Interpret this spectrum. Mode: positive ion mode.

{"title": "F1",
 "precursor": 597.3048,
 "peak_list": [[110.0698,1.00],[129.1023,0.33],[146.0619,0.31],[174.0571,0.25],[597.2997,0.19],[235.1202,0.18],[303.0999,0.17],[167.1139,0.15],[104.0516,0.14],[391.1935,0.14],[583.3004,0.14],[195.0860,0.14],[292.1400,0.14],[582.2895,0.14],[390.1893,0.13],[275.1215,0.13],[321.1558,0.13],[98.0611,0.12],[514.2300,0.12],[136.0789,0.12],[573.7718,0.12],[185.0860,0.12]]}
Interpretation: Small ions: 98.0611 C5H8NO+. Retention time: 3.2 min.

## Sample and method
Species: Homo sapiens
Acquired on: maXis
Study design: Human gastrointestinal mucosal biopsies and stool were profiled by untargeted LC-MS metabolomics. Aqueous and organic extraction fractions were measured separately.
Sample: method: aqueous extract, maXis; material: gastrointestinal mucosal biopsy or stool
Title: Human dataset
